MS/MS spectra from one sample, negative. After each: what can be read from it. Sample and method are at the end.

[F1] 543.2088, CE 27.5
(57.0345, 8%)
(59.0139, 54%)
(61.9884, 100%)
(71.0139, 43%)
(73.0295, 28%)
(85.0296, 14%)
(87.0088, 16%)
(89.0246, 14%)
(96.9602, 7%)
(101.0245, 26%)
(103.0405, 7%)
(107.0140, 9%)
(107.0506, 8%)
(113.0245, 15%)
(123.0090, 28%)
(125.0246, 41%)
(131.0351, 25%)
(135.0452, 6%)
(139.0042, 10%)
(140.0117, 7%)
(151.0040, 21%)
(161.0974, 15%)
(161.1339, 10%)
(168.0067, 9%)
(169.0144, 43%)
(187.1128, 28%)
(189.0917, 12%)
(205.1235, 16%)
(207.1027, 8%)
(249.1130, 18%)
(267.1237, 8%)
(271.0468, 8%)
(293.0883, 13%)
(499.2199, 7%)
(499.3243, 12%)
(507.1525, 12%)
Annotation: Tentative composition C25H35O13-.
Peaks: 499.2199: C24H35O11- (loss of CO2) | 293.0883: C11H17O9- | 271.0468: C11H11O8- | 267.1237: C14H19O5- | 249.1130: C14H17O4- | 207.1027: C12H15O3- | 205.1235: C13H17O2- | 189.0917: C12H13O2- | 187.1128: C13H15O- | 169.0144: C7H5O5- | 161.1339: C12H17- | 161.0974: C11H13O- | 135.0452: C8H7O2- | 131.0351: C5H7O4- | 125.0246: C6H5O3- | 113.0245: C5H5O3- | 107.0506: C7H7O- | 103.0405: C4H7O3- | 101.0245: C4H5O3- | 89.0246: C3H5O3- | 87.0088: C3H3O3- | 85.0296: C4H5O2- | 73.0295: C3H5O2- | 71.0139: C3H3O2- | 59.0139: C2H3O2- | 57.0345: C3H5O-

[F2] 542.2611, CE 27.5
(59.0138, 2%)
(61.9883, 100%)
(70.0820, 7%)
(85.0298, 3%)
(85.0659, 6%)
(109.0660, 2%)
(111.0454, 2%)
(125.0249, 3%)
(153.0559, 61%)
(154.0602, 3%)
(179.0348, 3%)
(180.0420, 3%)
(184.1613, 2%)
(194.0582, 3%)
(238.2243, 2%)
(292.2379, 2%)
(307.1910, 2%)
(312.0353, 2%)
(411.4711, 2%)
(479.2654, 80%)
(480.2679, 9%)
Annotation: Low-mass fragments fit 153.0559 C8H9O3-, 85.0659 C5H9O-.

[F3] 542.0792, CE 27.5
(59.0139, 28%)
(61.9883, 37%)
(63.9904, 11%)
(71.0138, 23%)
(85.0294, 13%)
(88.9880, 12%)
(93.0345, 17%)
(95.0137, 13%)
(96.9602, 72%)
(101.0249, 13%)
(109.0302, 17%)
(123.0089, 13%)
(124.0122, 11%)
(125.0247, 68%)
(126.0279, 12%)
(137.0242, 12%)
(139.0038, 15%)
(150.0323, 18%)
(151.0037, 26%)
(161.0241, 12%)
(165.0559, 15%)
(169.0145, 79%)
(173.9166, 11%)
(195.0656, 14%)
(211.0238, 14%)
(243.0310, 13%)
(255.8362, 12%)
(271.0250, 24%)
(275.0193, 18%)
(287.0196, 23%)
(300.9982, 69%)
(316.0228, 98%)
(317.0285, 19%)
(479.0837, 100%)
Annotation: Ranked ion formulas (unconfirmed): C25H21ClN3O7S- (score 0.11, explains 100%). Low-mass fragments fit 137.0242 C7H5O3-, 125.0247 C6H5O3-, 109.0302 C6H5O2-, 101.0249 C4H5O3-, 95.0137 C5H3O2-, 93.0345 C6H5O-, 85.0294 C4H5O2-, 71.0138 C3H3O2-, 59.0139 C2H3O2-. Possible markers: 93.0345 (phenolate).

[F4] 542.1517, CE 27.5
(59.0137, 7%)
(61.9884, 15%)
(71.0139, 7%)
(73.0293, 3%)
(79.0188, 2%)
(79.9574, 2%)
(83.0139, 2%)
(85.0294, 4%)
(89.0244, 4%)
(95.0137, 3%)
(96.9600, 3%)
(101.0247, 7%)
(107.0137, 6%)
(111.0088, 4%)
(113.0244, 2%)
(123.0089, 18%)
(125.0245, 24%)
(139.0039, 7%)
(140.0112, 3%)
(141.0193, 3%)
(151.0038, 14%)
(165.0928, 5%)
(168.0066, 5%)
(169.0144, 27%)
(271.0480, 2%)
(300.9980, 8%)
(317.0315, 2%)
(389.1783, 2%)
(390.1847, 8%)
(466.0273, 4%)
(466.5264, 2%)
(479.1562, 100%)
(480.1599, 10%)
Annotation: Low-mass fragments fit 165.0928 C10H13O2-, 125.0245 C6H5O3-, 101.0247 C4H5O3-, 71.0139 C3H3O2-, 59.0137 C2H3O2-.

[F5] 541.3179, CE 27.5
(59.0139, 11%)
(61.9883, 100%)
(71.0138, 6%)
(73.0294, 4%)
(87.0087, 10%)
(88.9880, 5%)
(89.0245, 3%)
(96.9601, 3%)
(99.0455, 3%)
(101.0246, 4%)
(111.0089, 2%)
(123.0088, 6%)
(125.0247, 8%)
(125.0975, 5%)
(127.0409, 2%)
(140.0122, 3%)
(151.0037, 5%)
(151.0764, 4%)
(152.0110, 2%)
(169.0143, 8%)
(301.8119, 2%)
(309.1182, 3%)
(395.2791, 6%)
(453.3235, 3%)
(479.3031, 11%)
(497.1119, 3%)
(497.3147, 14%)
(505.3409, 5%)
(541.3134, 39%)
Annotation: Low-mass fragments fit 125.0247 C6H5O3-, 87.0087 C3H3O3-, 71.0138 C3H3O2-, 59.0139 C2H3O2-.

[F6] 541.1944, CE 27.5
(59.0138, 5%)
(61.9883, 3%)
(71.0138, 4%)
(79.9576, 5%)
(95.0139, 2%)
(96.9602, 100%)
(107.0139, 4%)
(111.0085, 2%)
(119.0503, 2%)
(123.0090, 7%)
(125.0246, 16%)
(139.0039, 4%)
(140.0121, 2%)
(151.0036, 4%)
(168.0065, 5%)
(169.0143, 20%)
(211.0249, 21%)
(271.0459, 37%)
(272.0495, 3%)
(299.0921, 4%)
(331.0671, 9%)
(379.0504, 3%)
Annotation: Low-mass fragments fit 125.0246 C6H5O3-, 59.0138 C2H3O2-.

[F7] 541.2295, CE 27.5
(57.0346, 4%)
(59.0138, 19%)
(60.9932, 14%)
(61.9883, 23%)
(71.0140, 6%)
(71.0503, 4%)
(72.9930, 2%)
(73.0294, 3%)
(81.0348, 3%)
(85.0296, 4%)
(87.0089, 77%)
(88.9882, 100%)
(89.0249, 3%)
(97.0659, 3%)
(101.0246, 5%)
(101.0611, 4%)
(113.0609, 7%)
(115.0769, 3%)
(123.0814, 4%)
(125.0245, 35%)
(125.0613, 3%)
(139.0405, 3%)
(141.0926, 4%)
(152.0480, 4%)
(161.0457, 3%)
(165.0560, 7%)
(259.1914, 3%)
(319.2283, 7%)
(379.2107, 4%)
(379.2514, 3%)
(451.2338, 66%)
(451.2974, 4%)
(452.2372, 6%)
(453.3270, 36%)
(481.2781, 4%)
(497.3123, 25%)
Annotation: Tentative composition C26H37O12-.
Peaks: 451.2338: C24H35O8- (loss of C2H2O4) | 319.2283: C20H31O3- | 165.0560: C9H9O3- | 141.0926: C8H13O2- | 125.0245: C6H5O3- | 123.0814: C8H11O- | 113.0609: C6H9O2- | 101.0611: C5H9O2- | 101.0246: C4H5O3- | 88.9882: C2HO4- | 87.0089: C3H3O3- | 71.0140: C3H3O2- | 60.9932: CHO3- | 59.0138: C2H3O2- | 57.0346: C3H5O-

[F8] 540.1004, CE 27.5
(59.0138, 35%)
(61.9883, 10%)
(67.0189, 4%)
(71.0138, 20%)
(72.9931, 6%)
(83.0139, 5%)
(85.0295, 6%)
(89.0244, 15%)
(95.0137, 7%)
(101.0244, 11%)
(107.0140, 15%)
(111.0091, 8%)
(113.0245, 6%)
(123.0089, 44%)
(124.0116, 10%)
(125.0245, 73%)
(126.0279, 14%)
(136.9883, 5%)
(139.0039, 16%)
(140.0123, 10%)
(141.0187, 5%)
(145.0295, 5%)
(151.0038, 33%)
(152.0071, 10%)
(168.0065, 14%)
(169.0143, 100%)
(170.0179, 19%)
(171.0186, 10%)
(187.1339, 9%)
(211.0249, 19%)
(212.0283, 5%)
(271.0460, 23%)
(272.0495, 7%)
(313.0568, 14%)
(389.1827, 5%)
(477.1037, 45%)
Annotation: Low-mass fragments fit 125.0245 C6H5O3-, 113.0245 C5H5O3-, 111.0091 C5H3O3-, 101.0244 C4H5O3-, 95.0137 C5H3O2-, 89.0244 C3H5O3-, 85.0295 C4H5O2-, 72.9931 C2HO3-, 71.0138 C3H3O2-, 59.0138 C2H3O2-. Possible markers: 89.0244 (lactate).

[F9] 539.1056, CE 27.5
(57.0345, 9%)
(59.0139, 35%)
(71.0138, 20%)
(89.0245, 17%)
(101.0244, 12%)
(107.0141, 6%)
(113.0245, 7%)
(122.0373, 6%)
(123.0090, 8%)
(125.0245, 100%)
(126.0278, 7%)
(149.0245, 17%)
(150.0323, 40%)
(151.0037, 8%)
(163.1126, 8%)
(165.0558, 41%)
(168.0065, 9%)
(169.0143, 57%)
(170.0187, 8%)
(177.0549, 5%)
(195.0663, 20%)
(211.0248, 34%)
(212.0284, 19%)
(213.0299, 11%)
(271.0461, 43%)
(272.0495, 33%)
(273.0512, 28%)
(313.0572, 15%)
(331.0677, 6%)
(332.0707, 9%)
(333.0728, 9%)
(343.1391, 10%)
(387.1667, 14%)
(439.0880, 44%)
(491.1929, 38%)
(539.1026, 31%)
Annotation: Tentative composition C23H23O15-.
Peaks: 539.1026: precursor | 439.0880: C19H19O12- (loss of C4H4O3) | 331.0677: C13H15O10- | 313.0572: C13H13O9- | 271.0461: C11H11O8- | 211.0248: C9H7O6- | 195.0663: C10H11O4- | 169.0143: C7H5O5- | 165.0558: C9H9O3- | 163.1126: C11H15O- | 150.0323: C8H6O3-• | 149.0245: C8H5O3- | 125.0245: C6H5O3- | 113.0245: C5H5O3- | 101.0244: C4H5O3- | 89.0245: C3H5O3- | 71.0138: C3H3O2- | 59.0139: C2H3O2- | 57.0345: C3H5O-

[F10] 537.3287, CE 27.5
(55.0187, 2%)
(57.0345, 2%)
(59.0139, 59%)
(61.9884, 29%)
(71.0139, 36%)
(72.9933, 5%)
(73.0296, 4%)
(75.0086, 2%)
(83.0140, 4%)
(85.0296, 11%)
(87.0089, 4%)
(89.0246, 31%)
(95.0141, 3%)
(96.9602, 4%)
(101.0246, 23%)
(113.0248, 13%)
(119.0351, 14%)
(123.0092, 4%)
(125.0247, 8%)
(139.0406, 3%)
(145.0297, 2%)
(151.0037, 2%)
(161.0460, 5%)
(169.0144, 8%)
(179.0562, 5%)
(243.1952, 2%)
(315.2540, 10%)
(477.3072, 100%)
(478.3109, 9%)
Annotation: Ranked ion formulas (unconfirmed): C26H49O11- (score 0.86, explains 87%). Under C26H49O11-: fragment formulas: 477.3072 C24H45O9-, 315.2540 C18H35O4-, 179.0562 C6H11O6-, 169.0144 C7H5O5-, 161.0460 C6H9O5-, 125.0247 C6H5O3-, 119.0351 C4H7O4-, 113.0248 C5H5O3-, 101.0246 C4H5O3-, 89.0246 C3H5O3-, 87.0089 C3H3O3-, 85.0296 C4H5O2-, 83.0140 C4H3O2-, 73.0296 C3H5O2-, 72.9933 C2HO3-, 71.0139 C3H3O2-, 59.0139 C2H3O2-. Neutral losses: C2H4O2 to 477.3072.

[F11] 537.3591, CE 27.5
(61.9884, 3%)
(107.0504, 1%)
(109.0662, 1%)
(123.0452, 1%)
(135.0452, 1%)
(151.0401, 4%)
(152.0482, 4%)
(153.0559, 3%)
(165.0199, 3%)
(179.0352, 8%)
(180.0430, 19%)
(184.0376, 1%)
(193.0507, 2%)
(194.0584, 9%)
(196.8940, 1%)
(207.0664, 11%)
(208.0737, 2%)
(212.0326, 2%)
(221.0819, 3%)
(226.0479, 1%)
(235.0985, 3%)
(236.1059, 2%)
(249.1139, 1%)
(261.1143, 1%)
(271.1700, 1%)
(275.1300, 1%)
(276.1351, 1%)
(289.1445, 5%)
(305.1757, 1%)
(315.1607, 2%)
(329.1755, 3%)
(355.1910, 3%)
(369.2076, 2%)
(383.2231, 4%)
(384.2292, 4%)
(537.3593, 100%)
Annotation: Ranked ion formulas (unconfirmed): C34H49O5- (score 0.83, explains 79%). Under C34H49O5-: assigned ions: 383.2231 C24H31O4-, 369.2076 C23H29O4-, 329.1755 C20H25O4-, 315.1607 C19H23O4-, 305.1757 C18H25O4-, 289.1445 C17H21O4-, 271.1700 C18H23O2-, 261.1143 C15H17O4-, 249.1139 C14H17O4-, 235.0985 C13H15O4-, 221.0819 C12H13O4-, 207.0664 C11H11O4-, 193.0507 C10H9O4-, 179.0352 C9H7O4-, 165.0199 C8H5O4-, 153.0559 C8H9O3-, 151.0401 C8H7O3-, 135.0452 C8H7O2-, 123.0452 C7H7O2-, 109.0662 C7H9O-, 107.0504 C7H7O-.

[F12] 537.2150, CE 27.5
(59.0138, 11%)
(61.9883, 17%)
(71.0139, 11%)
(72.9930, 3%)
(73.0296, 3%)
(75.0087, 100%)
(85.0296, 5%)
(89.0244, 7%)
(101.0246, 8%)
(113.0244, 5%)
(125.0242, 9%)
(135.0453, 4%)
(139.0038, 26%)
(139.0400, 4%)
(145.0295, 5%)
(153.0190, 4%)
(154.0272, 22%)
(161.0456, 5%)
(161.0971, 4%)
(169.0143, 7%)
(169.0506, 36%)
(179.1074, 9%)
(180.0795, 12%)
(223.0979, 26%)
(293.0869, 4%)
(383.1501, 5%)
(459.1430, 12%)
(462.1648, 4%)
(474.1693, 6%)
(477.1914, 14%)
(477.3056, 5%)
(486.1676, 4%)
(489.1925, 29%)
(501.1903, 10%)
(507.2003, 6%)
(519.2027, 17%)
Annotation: Low-mass fragments fit 169.0506 C8H9O4-, 169.0143 C7H5O5-, 161.0456 C6H9O5-, 125.0242 C6H5O3-, 101.0246 C4H5O3-, 89.0244 C3H5O3-, 75.0087 C2H3O3-, 71.0139 C3H3O2-, 59.0138 C2H3O2-.

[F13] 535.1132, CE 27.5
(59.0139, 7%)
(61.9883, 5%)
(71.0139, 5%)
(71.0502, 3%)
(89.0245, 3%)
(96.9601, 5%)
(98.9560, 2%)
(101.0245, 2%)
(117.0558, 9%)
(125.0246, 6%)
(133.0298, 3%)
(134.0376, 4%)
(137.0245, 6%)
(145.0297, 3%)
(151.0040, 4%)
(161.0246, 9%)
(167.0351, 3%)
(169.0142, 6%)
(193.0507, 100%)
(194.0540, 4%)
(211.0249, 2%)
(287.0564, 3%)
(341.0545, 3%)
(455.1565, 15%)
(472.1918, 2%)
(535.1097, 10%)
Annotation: Neutral losses: SO3 to 455.1565. Low-mass fragments fit 125.0246 C6H5O3-, 117.0558 C5H9O3-, 59.0139 C2H3O2-.

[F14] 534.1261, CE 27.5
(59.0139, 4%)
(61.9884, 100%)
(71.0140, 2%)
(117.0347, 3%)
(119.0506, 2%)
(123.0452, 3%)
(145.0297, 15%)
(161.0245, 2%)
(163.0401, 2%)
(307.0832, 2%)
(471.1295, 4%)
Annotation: Ranked ion formulas (unconfirmed): C24H24NO13- (score 0.84, explains 97%).

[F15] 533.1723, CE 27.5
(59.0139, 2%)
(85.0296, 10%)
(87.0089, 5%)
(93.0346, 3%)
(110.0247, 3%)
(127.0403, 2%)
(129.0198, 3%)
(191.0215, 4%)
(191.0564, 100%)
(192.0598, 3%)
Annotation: Tentative composition C19H33O17-.
Peaks: 191.0564: C7H11O6- | 87.0089: C3H3O3- | 85.0296: C4H5O2-

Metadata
Organism listed for the study: Syzygium hancei
MS platform: Q Exactive
Dataset: Reference metabolome of Syzygium hancei, several tissues, redundant spectra removed
